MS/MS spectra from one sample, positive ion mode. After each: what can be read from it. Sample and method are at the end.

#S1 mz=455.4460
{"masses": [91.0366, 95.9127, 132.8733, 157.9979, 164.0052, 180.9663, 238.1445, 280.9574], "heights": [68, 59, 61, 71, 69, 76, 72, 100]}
Best ion formula, uncertain: C29H59O3+. A better scan would help confirm this. RT = 3582 s

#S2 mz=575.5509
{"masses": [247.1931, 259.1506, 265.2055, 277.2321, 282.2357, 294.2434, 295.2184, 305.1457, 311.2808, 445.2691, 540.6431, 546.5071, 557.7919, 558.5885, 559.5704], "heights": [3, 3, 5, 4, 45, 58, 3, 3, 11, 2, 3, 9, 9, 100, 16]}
Ion formula C37H71N2O2+; adduct and structure open. A better scan would help confirm this. RT = 3606 s

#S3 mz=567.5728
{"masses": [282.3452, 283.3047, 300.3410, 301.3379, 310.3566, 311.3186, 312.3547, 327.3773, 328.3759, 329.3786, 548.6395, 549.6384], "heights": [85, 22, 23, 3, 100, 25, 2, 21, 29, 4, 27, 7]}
Best ion formula, uncertain: C36H73N2O2+. What was isolated is the M+2 isotope of that ion. RT = 3617 s

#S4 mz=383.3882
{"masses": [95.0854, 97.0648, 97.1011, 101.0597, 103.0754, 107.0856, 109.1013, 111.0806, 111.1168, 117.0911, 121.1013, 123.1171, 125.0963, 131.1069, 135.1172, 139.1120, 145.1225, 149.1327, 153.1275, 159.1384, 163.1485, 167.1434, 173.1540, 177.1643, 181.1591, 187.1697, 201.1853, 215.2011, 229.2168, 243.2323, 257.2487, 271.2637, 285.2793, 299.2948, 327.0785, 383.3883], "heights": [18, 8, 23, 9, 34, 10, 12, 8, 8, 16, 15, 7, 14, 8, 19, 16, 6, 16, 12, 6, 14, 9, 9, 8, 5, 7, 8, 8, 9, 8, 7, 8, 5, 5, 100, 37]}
Ion C25H51O2+, likely [M+H]+ of C25H50O2; structure open. Likely class: Fatty Acyls. RT = 3577 s.
Possible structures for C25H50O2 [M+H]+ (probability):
- Methyl tetracosanoate, CCCCCCCCCCCCCCCCCCCCCCCC(=O)OC: 0.38
- something else: 0.62
Peaks:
- 95.0854: C7H11+
- 97.0648: C6H9O+
- 97.1011: C7H13+
- 101.0597: C5H9O2+
- 103.0754: C5H11O2+
- 107.0856: C8H11+
- 109.1013: C8H13+
- 111.0806: C7H11O+
- 111.1168: C8H15+
- 117.0911: C6H13O2+
- 121.1013: C9H13+
- 123.1171: C9H15+
- 125.0963: C8H13O+
- 131.1069: C7H15O2+
- 135.1172: C10H15+
- 139.1120: C9H15O+
- 145.1225: C8H17O2+
- 149.1327: C11H17+
- 153.1275: C10H17O+
- 159.1384: C9H19O2+
- 163.1485: C12H19+
- 167.1434: C11H19O+
- 173.1540: C10H21O2+
- 177.1643: C13H21+
- 181.1591: C12H21O+
- 187.1697: C11H23O2+
- 201.1853: C12H25O2+
- 215.2011: C13H27O2+
- 229.2168: C14H29O2+
- 243.2323: C15H31O2+
- 257.2487: C16H33O2+
- 271.2637: C17H35O2+
- 285.2793: C18H37O2+ loss of C7H14
- 299.2948: C19H39O2+ loss of C6H12
- 383.3883: precursor

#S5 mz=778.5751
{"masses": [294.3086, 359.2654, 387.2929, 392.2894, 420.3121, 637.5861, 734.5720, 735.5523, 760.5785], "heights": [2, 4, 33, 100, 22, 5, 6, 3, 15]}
Ion formula C45H81NO7P+; adduct and structure open. RT = 3576 s

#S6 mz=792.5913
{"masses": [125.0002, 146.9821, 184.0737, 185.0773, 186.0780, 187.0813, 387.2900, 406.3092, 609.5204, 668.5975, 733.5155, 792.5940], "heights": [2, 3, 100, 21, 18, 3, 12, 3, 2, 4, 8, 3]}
Ion C46H83NO7P+, likely [M+H]+ of C46H82NO7P; structure open. Likely class: Glycerophospholipids. A better scan would help confirm this. RT = 3606 s.
Peaks:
- 184.0737: C5H15NO4P+
- 387.2900: C25H39O3+
- 668.5975: C44H78NO3+
- 733.5155: C43H74O7P+ loss of C3H9N
- 792.5940: precursor

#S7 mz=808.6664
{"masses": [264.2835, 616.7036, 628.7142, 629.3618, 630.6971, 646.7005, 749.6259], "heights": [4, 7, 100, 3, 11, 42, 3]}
Ion formula C48H90NO8+; adduct and structure open. A better scan would help confirm this. Much of the strong signal is not assigned to this ion. RT = 3623 s

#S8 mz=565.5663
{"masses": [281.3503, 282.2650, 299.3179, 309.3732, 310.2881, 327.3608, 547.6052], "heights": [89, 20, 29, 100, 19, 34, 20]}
Ion formula C36H73N2O2+; adduct and structure open. A better scan would help confirm this. Much of the strong signal is not assigned to this ion. RT = 3610 s

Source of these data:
Sample origin: Homo sapiens
Mass spectrometer: LTQ Orbitrap Velos
Sample: method: lipidomics, positive mode; time: 3 hours; treatment: icMERS-CoV infection; material: Calu-3 2B4 cells
Data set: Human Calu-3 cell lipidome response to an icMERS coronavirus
